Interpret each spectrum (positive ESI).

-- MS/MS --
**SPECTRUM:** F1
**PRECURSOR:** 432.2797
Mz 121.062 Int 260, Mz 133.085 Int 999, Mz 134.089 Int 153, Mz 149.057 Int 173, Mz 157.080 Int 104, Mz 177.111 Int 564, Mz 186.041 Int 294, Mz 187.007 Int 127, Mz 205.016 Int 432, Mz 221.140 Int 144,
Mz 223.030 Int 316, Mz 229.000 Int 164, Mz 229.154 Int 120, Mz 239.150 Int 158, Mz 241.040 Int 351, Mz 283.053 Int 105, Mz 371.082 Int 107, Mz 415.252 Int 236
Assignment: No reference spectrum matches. No confident formula. Mass differences fit NH3 to 415.252. tR 3.4 min.

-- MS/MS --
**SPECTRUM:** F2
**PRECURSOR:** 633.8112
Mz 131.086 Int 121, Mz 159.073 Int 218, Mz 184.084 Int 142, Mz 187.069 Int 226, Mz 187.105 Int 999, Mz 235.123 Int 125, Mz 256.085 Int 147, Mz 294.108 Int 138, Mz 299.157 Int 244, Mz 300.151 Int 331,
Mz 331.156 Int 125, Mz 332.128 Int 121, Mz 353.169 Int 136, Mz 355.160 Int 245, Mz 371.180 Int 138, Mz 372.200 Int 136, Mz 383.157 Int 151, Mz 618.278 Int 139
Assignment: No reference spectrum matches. No confident formula. Low-mass fragments fit 131.086 C10H11+. tR 3.5 min.

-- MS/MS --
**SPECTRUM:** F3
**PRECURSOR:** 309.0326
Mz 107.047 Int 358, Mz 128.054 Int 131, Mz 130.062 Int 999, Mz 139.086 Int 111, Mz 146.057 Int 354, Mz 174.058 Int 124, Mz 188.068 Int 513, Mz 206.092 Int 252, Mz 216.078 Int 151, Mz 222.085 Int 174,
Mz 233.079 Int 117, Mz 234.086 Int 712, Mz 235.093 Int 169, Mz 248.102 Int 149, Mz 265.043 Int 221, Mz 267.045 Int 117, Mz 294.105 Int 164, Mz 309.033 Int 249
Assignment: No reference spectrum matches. No confident formula. Mass differences fit CO2 to 265.043. tR 3.5 min.

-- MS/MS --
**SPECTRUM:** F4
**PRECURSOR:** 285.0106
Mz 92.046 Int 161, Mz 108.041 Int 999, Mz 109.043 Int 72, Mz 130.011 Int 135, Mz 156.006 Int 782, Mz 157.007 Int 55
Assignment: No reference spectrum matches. Candidate ion formulas, none certain: C9H9N4O3S2+, score 0.58. If right, neutral C9H8N4O3S2, [M+H]+. tR 3.5 min.

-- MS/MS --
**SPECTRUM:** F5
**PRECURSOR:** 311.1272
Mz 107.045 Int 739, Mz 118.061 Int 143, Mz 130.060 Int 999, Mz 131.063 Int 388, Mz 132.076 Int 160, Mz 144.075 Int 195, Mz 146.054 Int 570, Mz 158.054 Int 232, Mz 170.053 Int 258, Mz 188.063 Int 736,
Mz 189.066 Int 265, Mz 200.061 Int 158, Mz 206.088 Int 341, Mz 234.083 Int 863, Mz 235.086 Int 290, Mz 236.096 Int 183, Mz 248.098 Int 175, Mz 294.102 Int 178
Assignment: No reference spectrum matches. No confident formula. Mass differences fit C2H5NO2 to 236.096. Low-mass fragments fit 144.075 C5H10N3O2+. tR 3.5 min.

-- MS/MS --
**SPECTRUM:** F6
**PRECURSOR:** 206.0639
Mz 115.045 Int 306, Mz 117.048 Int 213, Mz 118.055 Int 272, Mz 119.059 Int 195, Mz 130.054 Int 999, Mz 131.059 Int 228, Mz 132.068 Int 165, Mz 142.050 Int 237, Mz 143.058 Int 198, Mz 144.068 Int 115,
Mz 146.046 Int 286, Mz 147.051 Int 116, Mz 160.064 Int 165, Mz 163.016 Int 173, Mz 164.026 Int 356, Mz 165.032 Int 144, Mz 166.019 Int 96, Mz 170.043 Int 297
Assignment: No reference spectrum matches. No confident formula. Mass differences fit 2 H2O to 170.043. Low-mass fragments fit 142.050 C6H8NO3+. tR 3.6 min.

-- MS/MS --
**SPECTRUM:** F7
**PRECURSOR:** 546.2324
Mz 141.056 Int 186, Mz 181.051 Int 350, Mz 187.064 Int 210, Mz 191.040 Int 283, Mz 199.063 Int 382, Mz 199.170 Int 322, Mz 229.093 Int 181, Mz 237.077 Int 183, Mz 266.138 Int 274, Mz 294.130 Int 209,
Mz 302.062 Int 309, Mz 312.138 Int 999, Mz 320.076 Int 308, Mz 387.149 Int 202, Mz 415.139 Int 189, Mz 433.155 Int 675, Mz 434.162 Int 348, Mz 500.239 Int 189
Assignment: Ion formula probably C28H36NO10+. (p = 0.54). tR 3.7 min.
Fragment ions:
415.139 C22H23O8+
387.149 C17H25NO9+•
320.076 C15H14NO7+
302.062 C12H14O9+•
266.138 C14H20NO4+
237.077 C12H13O5+
229.093 C10H15NO5+•
199.063 C12H9NO2+•
181.051 C12H7NO+•
141.056 C10H7N+•

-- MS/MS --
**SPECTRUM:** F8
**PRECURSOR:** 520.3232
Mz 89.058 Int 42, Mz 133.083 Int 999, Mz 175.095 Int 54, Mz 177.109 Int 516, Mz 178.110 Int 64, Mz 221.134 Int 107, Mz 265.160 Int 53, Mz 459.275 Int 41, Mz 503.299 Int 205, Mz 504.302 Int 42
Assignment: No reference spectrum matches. No confident formula. tR 3.7 min.

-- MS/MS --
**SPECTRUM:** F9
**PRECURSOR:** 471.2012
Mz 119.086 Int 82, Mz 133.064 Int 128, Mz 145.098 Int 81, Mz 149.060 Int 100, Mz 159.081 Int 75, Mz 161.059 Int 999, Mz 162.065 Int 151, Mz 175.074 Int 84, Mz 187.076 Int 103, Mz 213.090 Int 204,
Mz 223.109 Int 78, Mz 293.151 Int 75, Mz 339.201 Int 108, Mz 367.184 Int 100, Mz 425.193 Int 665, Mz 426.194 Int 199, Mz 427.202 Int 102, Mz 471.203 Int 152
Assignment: [M+H]+ of C26H30O8, probably Limonin, CC1(C)OC2CC(=O)OCC23C1CC(=O)C1(C)C3CCC2(C)C(c3ccoc3)OC(=O)C3OC321. (p = 0.82). tR 3.9 min.
Structure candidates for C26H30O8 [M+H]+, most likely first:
Limonin, CC1(C)OC2CC(=O)OCC23C1CC(=O)C1(C)C3CCC2(C)C(c3ccoc3)OC(=O)C3OC321, p=0.82
other, p=0.18
Fragment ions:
471.203 C26H31O8+ precursor
425.193 C25H29O6+ (CH2O2 lost)
293.151 C20H21O2+
213.090 C14H13O2+
187.076 C12H11O2+
175.074 C11H11O2+
161.059 C10H9O2+
149.060 C9H9O2+
133.064 C9H9O+
119.086 C9H11+

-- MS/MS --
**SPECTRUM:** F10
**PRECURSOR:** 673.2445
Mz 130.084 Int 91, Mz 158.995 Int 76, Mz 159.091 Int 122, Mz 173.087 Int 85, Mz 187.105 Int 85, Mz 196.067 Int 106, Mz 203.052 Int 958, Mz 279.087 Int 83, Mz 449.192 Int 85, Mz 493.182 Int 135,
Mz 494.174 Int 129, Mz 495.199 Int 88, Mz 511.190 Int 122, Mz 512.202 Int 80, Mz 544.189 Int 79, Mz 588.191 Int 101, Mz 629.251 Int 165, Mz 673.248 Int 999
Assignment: Ion formula probably C32H42NaO14+. (p = 0.76). tR 3.9 min.
Structure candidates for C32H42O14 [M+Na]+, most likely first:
CC1(C)OC2CC(=O)OCC23C1CC(=O)C1(C)C3CCC(C)(C(OC2OC(CO)C(O)C(O)C2O)c2ccoc2)C12OC2C(=O)O, p=0.44
Ichangin 4-glucoside, CC(C)(O)C1CC(=O)C2(C)C(CCC3(C)C(c4ccoc4)OC(=O)C4OC432)C12COC(=O)CC2OC1OC(CO)C(O)C(O)C1O, p=0.04
other, p=0.52
Fragment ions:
673.248 C32H42NaO14+ precursor
629.251 C31H42NaO12+ (CO2 lost)
511.190 C26H32NaO9+
493.182 C26H30NaO8+
279.087 C14H15O6+
203.052 C6H12NaO6+

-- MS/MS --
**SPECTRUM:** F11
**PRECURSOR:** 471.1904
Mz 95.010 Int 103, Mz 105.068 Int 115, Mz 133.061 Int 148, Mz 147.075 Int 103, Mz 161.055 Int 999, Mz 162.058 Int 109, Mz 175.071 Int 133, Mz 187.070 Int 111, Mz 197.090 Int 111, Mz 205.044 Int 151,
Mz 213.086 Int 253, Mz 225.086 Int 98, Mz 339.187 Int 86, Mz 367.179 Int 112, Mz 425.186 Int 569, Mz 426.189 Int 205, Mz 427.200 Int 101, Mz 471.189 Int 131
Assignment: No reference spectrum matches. Candidate ion formulas, none certain: C20H31N4O7S+, score 0.09. Mass differences fit CO2 to 427.200, CH2O2 to 425.186. Low-mass fragments fit 147.075 C5H11N2O3+. tR 3.9 min.

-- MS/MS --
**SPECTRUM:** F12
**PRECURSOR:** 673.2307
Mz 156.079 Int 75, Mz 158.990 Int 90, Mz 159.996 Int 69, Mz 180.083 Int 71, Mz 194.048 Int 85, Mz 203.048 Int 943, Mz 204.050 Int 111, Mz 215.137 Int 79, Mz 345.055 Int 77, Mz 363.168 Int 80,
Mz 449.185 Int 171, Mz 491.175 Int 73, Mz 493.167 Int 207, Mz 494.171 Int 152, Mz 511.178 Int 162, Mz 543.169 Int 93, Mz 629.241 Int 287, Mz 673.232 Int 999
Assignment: Ion formula probably C29H38N4NaO13+. Likely class: Carboxylic acids and derivatives. (p = 0.78). tR 3.9 min.
Fragment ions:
673.232 C29H38N4NaO13+ precursor
629.241 C28H38N4NaO11+ (CO2 lost)
511.178 C23H28N4NaO8+
494.171 C20H29N3NaO10+
215.137 C8H20N2NaO3+
156.079 C9H11NNa+

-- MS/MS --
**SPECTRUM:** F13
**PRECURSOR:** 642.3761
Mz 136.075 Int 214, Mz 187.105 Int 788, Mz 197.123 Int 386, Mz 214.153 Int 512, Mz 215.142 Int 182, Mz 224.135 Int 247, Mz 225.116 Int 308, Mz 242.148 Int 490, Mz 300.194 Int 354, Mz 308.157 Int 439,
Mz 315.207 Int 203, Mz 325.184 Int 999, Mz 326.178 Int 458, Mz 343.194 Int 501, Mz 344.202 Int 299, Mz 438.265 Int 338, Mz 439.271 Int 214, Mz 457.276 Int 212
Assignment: C29H52N7O9+; most likely C29H51N7O9 as [M+H]+. No structure assigned. (p = 0.88). tR 4.0 min.
Fragment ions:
315.207 C19H27N2O2+
224.135 C6H18N5O4+
215.142 C15H19O+
214.153 C10H20N3O2+
197.123 C5H17N4O4+
136.075 C8H10NO+

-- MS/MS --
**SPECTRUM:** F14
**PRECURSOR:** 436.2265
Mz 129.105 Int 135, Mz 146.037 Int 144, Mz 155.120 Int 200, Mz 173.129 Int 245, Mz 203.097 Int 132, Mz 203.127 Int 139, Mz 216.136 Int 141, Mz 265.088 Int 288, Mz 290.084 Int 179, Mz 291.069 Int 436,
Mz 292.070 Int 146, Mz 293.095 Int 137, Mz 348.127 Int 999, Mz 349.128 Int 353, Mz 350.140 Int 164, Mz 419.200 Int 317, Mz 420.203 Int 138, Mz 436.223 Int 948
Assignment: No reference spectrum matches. No confident formula. Mass differences fit NH3 to 419.200. tR 4.0 min.

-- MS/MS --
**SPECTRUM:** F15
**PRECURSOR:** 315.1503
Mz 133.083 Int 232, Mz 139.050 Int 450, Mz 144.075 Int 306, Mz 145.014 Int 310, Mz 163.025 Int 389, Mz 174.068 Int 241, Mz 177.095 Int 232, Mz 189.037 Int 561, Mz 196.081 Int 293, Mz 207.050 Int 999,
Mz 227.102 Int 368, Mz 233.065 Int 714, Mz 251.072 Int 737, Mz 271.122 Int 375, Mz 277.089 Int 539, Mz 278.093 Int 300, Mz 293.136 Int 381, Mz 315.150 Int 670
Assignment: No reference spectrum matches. No confident formula. Low-mass fragments fit 144.075 C5H10N3O2+. tR 4.1 min.

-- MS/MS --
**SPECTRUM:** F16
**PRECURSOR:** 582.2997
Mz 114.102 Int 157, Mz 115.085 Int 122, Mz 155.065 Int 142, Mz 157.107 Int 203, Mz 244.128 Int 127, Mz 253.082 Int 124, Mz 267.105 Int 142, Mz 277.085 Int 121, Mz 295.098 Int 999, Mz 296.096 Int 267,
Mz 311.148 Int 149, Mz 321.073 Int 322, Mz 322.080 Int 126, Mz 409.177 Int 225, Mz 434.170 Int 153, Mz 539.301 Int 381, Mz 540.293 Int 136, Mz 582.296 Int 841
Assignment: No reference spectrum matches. No confident formula. Low-mass fragments fit 115.085 C5H11N2O+. tR 4.1 min.

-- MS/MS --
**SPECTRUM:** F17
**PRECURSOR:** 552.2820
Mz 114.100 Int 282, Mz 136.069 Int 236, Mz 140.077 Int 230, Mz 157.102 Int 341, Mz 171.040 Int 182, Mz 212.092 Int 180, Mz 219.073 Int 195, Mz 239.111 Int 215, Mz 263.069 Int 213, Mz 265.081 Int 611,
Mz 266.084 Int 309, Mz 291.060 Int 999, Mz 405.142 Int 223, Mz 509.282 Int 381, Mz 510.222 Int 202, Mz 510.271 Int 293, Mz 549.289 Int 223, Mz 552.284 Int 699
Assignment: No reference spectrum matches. No confident formula. Mass differences fit C2H2O to 510.271. tR 4.1 min.

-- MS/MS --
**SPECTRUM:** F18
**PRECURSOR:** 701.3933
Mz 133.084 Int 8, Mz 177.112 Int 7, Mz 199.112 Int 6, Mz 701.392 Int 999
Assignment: [M+Na]+ of C30H62O16; best candidate, uncertain: HO-PEG15-OH, OCCOCCOCCOCCOCCOCCOCCOCCOCCOCCOCCOCCOCCOCCOCCO. Likely class: Organooxygen compounds. This ion alone may not settle the call. (p = 0.67). tR 4.3 min.
Fragment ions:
701.392 C30H62NaO16+ precursor
199.112 C14H15O+
177.112 C8H17O4+
133.084 C6H13O3+

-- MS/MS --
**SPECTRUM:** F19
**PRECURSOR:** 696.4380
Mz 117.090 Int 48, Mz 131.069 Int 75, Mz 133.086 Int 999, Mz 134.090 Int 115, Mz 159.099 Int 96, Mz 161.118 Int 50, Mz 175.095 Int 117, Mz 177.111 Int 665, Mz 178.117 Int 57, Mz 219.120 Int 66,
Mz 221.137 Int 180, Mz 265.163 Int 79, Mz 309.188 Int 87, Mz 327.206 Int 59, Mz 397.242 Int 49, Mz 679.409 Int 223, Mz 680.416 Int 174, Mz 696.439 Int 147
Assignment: [M+NH4]+ of C30H62O16; best candidate, uncertain: HO-PEG15-OH, OCCOCCOCCOCCOCCOCCOCCOCCOCCOCCOCCOCCOCCOCCOCCO. Likely class: Organooxygen compounds. (p = 0.67). tR 4.3 min.
Structure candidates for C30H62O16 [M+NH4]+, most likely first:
HO-PEG15-OH, OCCOCCOCCOCCOCCOCCOCCOCCOCCOCCOCCOCCOCCOCCOCCO, p=0.67
other, p=0.33
Fragment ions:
696.439 C30H66NO16+ precursor
679.409 C30H63O16+ (NH3 lost)
309.188 C14H29O7+
265.163 C12H25O6+
221.137 C10H21O5+
177.111 C8H17O4+
175.095 C8H15O4+
133.086 C6H13O3+
131.069 C6H11O3+
117.090 C6H13O2+

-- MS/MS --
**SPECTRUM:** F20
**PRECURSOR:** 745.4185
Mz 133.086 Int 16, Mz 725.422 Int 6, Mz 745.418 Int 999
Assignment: [M+Na]+ of C32H66O17; a weak lead is HO-PEG16-OH, OCCOCCOCCOCCOCCOCCOCCOCCOCCOCCOCCOCCOCCOCCOCCOCCO or something close to it. This ion alone may not settle the call. (p = 0.69). tR 4.4 min.
Fragment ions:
745.418 C32H66NaO17+ precursor
133.086 C6H13O3+

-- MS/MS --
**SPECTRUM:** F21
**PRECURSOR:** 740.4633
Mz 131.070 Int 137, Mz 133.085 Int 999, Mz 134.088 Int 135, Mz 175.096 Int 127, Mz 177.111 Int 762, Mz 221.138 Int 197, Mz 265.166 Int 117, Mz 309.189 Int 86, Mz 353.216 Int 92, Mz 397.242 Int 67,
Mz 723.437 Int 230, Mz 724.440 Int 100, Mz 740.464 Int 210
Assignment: [M+NH4]+ of C32H66O17; probably HO-PEG16-OH, OCCOCCOCCOCCOCCOCCOCCOCCOCCOCCOCCOCCOCCOCCOCCOCCO or a near isomer. (p = 0.73). tR 4.4 min.
Structure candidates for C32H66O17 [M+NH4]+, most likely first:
HO-PEG16-OH, OCCOCCOCCOCCOCCOCCOCCOCCOCCOCCOCCOCCOCCOCCOCCOCCO, p=0.47
CCOC(O)COCCOCCOCCOCCOCCOCCOCCOCCOCCOCCOCCOCCOCCOCCO, p=0.05
other, p=0.48
Fragment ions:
740.464 C32H70NO17+ precursor
723.437 C32H67O17+ (NH3 lost)
397.242 C18H37O9+
353.216 C16H33O8+
309.189 C14H29O7+
265.166 C15H23NO3+•
221.138 C10H21O5+
177.111 C8H17O4+
175.096 C8H15O4+
133.085 C6H13O3+
131.070 C6H11O3+

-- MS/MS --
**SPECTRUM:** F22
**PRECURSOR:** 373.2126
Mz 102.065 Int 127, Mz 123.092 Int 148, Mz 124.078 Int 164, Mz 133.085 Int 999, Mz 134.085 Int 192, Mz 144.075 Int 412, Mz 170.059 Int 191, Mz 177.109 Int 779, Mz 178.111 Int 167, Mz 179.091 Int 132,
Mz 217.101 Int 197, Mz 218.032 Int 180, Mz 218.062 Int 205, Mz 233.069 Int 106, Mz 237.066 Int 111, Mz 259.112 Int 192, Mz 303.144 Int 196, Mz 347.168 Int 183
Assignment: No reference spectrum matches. No confident formula. Low-mass fragments fit 123.092 C7H11N2+, 102.065 C3H8N3O+. tR 4.4 min.

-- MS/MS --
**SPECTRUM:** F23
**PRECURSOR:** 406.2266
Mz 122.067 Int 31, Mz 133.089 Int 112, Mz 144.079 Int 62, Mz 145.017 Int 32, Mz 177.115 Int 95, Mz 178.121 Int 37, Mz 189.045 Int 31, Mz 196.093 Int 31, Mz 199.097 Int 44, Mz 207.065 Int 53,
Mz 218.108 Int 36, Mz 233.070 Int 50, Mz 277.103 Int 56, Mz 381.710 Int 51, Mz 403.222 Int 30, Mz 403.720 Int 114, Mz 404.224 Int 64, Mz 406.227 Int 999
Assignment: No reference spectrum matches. No confident formula. tR 4.5 min.

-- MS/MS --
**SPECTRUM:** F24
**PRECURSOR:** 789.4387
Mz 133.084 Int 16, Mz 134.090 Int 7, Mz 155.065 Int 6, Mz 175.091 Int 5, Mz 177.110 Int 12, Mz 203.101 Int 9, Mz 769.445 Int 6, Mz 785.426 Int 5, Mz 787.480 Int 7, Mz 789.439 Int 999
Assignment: Ion formula probably C34H70NaO18+. This ion alone may not settle the call. tR 4.5 min.

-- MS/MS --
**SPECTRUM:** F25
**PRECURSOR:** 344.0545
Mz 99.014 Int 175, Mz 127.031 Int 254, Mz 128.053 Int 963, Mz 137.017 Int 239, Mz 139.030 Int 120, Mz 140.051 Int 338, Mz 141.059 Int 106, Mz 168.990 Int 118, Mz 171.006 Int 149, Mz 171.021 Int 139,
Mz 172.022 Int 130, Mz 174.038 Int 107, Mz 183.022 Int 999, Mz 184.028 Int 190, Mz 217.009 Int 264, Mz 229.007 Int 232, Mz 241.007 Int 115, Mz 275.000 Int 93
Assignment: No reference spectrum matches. Candidate ion formulas, none certain: C12H14N3O7S+, score 0.69. If right, neutral C12H13N3O7S, [M+H]+. Assuming C12H14N3O7S+: fragments: 241.007 C8H5N2O7+, 217.009 C6H5N2O7+, 183.022 C7H7N2O2S+, 174.038 C6H8NO5+, 172.022 C6H6NO5+, 171.021 C6H7N2O2S+, 168.990 C2H5N2O5S+, 140.051 C7H10NS+, 137.017 C6H5N2S+, 128.053 C6H10NS+. tR 4.6 min.

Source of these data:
Organism or sample type: Homo sapiens
Mass spectrometer: maXis
Preparation in this study: C18 reversed-phase LC-MS/MS, positive polarity, maXis instrument.
Material: stool
Clinical group: inflammatory bowel disease
Method: C18 LC-MS/MS, positive mode, maXis
Project: IBD Biobank Stool Samples - C18-LC-MS/MS Positive Polarity
Accession: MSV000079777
